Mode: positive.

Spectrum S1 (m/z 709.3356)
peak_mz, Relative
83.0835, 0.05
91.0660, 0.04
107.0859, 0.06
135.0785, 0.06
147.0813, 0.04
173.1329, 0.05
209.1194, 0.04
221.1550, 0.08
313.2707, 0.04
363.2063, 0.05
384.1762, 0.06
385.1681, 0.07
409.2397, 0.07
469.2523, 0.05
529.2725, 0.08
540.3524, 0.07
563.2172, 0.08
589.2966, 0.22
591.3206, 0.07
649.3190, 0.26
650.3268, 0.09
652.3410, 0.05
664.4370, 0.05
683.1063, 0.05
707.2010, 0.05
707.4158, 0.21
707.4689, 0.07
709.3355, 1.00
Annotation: Ion formula probably C34H54NaO14+. A better scan would help confirm this. tR 6.0 min.

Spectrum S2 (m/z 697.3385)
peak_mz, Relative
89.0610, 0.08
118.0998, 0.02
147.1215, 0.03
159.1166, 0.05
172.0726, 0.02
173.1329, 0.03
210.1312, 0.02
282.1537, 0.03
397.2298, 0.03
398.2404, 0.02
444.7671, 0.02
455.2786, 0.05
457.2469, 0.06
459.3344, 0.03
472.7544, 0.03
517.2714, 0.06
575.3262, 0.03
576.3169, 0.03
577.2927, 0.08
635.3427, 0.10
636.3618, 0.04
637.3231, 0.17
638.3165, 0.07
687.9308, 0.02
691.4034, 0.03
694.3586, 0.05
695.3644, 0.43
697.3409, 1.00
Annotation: Ion formula probably C33H54NaO14+. A better scan would help confirm this. tR 6.0 min.

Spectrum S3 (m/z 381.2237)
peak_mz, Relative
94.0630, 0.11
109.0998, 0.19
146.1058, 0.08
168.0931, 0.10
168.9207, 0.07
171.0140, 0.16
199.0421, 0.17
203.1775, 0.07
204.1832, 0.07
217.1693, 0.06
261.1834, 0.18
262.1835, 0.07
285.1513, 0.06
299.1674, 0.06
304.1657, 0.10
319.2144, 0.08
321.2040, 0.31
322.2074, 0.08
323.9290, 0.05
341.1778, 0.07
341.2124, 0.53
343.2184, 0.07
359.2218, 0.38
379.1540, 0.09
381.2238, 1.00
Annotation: Ion formula probably C19H34NaO6+. A better scan would help confirm this. tR 6.1 min.

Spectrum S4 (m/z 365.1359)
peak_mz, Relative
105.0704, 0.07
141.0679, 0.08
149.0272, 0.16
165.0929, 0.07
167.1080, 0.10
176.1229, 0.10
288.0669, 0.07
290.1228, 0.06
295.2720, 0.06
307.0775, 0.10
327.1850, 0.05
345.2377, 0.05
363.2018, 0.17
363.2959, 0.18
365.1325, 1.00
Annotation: The ion is C20H22NaO5+. This ion alone may not settle the call. tR 6.1 min.

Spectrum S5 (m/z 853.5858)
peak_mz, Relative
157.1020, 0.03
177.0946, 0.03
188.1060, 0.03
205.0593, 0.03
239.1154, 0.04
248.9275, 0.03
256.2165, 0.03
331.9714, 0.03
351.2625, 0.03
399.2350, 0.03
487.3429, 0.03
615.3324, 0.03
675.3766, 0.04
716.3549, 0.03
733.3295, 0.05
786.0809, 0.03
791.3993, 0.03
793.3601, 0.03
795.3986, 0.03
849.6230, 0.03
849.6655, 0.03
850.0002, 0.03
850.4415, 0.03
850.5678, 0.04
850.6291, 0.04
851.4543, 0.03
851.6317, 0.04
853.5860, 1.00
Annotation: Ion formula probably C42H86NaO15+. This ion alone may not settle the call. tR 6.1 min.

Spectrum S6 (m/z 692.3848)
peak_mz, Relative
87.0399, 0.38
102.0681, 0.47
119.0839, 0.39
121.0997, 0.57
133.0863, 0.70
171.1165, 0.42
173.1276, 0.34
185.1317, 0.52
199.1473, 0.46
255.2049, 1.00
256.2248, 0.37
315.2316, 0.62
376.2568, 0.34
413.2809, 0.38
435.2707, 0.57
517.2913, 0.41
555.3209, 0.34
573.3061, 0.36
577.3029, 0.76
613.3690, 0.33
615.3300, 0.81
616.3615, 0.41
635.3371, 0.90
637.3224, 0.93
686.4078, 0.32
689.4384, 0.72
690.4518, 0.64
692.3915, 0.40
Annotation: Ion formula probably C33H58NO14+. A better scan would help confirm this. tR 6.1 min.

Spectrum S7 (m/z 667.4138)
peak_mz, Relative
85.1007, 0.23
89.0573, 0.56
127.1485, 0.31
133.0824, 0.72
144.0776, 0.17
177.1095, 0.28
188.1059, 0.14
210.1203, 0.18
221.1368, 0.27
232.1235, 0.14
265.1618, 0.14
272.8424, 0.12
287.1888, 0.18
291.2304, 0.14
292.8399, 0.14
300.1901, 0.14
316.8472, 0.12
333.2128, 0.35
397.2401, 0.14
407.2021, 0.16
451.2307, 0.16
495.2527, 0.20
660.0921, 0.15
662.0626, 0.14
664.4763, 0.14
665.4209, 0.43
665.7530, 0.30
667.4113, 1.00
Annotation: Fragments with one fitting formula: 127.1485 C9H19+, 85.1007 C6H13+. No confident formula. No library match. tR 6.1 min.

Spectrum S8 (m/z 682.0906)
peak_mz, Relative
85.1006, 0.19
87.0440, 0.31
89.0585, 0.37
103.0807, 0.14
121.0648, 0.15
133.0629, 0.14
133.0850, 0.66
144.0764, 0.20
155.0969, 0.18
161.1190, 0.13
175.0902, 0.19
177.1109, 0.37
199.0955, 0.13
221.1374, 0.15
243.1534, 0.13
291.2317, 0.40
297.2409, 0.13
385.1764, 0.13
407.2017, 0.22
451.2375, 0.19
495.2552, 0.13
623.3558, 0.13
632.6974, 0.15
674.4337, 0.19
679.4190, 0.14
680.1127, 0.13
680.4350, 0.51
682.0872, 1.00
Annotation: Fragments with one fitting formula: 121.0648 C8H9O+, 87.0440 C4H7O2+, 85.1006 C6H13+. No confident formula. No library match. tR 6.1 min.

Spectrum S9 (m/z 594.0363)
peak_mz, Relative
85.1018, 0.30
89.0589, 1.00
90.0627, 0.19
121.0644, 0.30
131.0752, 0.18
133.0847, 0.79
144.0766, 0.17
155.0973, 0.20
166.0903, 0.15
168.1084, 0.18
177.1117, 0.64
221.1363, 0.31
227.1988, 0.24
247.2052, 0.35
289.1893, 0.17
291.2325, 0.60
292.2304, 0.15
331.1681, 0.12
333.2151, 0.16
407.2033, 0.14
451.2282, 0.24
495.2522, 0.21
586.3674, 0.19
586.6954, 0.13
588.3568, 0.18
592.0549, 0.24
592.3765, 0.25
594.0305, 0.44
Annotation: Fragments with one fitting formula: 89.0589 C4H9O2+, 85.1018 C6H13+. No confident formula. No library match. tR 6.1 min.

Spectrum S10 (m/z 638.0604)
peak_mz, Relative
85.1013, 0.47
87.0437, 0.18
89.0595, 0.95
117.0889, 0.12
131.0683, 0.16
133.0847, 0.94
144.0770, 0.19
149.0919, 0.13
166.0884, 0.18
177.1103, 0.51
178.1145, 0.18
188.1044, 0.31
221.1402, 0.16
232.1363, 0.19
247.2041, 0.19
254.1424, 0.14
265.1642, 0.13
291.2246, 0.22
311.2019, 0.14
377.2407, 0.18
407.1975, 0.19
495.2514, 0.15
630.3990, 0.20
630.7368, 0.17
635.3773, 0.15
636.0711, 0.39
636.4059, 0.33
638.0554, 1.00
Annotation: Fragments with one fitting formula: 89.0595 C4H9O2+, 87.0437 C4H7O2+, 85.1013 C6H13+. No confident formula. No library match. tR 6.1 min.

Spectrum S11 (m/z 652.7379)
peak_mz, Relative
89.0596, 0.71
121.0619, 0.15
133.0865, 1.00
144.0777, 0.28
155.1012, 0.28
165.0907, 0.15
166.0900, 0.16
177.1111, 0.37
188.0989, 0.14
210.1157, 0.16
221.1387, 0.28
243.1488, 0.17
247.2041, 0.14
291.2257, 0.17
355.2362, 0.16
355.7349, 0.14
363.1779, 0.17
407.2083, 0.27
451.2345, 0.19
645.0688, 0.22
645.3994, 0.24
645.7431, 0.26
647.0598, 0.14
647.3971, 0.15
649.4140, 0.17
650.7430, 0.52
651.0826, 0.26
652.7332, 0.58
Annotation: Fragments with one fitting formula: 133.0865 C6H13O3+, 89.0596 C4H9O2+. No confident formula. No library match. tR 6.1 min.

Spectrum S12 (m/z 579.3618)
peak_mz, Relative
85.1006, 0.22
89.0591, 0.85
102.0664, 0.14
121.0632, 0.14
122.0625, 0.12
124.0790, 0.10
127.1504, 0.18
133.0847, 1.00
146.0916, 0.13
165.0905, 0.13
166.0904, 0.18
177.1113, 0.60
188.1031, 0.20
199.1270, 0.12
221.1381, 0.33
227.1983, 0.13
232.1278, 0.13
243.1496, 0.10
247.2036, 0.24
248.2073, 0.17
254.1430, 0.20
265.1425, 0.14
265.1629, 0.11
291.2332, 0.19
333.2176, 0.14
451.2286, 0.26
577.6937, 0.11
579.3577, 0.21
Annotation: Fragments with one fitting formula: 146.0916 C5H12N3O2+, 89.0591 C4H9O2+, 85.1006 C6H13+. No confident formula. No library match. tR 6.1 min.

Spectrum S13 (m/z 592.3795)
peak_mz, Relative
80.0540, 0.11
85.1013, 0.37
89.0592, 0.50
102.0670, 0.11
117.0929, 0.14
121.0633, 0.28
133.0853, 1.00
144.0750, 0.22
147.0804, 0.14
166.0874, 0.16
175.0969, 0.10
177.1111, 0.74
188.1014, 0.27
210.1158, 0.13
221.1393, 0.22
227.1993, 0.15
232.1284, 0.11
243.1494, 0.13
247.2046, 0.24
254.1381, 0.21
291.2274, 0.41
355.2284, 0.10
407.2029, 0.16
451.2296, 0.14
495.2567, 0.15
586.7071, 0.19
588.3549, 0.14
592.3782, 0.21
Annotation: Fragments with one fitting formula: 89.0592 C4H9O2+, 85.1013 C6H13+. No confident formula. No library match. tR 6.1 min.

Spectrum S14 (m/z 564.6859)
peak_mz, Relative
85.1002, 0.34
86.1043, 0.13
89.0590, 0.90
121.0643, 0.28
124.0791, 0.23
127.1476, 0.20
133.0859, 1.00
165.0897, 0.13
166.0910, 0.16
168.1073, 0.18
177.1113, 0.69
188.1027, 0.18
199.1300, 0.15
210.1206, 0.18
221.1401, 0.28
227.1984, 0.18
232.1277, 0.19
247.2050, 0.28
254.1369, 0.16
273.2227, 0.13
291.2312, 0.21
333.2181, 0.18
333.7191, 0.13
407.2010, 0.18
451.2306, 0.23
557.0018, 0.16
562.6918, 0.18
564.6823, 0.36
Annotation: Fragments with one fitting formula: 127.1476 C9H19+, 89.0590 C4H9O2+, 85.1002 C6H13+. No confident formula. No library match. tR 6.2 min.

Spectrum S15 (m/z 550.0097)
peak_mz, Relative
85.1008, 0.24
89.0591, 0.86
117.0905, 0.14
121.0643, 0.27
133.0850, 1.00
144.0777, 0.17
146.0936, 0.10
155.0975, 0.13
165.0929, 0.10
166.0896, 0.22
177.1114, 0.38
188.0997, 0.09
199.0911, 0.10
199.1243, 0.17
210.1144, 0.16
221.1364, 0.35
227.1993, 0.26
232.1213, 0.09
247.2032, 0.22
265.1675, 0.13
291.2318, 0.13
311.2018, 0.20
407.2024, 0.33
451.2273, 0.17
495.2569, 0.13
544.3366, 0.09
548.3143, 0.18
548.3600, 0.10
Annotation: Fragments with one fitting formula: 89.0591 C4H9O2+, 85.1008 C6H13+. No confident formula. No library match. tR 6.2 min.

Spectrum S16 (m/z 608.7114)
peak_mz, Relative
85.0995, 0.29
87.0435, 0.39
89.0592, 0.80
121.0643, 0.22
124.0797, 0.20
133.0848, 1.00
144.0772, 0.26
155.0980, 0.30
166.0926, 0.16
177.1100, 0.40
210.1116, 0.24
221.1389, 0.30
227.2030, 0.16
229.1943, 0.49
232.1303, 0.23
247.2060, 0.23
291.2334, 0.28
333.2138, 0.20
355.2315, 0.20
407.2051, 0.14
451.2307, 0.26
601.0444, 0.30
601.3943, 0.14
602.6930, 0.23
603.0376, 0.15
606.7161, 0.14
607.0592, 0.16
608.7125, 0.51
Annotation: Fragments with one fitting formula: 89.0592 C4H9O2+, 87.0435 C4H7O2+. No confident formula. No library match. tR 6.2 min.

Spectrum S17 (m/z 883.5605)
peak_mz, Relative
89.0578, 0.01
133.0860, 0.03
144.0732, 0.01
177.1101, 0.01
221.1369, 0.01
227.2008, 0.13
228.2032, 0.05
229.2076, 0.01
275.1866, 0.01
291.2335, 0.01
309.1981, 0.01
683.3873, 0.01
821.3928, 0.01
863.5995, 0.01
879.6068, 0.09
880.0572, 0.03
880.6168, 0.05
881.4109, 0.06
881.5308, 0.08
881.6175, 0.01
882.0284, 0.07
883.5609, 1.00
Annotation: [M+Na]+ of C42H84O17; a weak lead is CCCCCCCCCCCC(=O)OCCOCCOCCOCCOCCOCCOCCOCCOCCOCCOCCOCCOCCOCCOCCO or something close to it. tR 6.2 min.

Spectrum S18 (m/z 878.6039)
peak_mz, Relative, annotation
87.0425, 0.02, 
89.0590, 0.10, C4H9O2+
133.0857, 0.13, C6H13O3+
177.1116, 0.05, C8H17O4+
221.1370, 0.03, 
227.1997, 1.00, C14H27O2+
228.2020, 0.12, 
247.2051, 0.03, 
861.5862, 0.03, 
876.5660, 0.02, 
877.0645, 0.03, 
878.6070, 0.41, C42H88NO17+ precursor
Annotation: Likely CCCCCCCCCCCC(=O)OCCOCCOCCOCCOCCOCCOCCOCCOCCOCCOCCOCCOCCOCCOCCO or a close isomer (C42H84O17, [M+NH4]+). tR 6.2 min.
Possible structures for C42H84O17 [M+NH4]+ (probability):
  CCCCCCCCCCCC(=O)OCCOCCOCCOCCOCCOCCOCCOCCOCCOCCOCCOCCOCCOCCOCCO 0.75
  other 0.25

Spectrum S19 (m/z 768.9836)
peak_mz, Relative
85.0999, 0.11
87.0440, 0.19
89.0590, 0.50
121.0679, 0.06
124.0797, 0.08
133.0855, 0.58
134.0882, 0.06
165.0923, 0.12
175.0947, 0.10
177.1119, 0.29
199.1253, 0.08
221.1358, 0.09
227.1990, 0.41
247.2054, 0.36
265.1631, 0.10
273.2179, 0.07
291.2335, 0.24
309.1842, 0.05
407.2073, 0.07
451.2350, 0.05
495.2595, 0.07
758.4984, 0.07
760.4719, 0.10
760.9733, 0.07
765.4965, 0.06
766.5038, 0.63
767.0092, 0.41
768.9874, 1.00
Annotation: Fragments with one fitting formula: 89.0590 C4H9O2+, 87.0440 C4H7O2+. No confident formula. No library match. tR 6.2 min.

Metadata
Sample origin: Homo sapiens
Acquired on: maXis
Study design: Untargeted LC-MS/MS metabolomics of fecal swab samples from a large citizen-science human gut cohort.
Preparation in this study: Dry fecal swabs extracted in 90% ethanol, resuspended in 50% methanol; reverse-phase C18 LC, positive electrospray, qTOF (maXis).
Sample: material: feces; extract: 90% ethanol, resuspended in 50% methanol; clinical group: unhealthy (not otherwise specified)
Project: AmericanGut3K dataset
MassIVE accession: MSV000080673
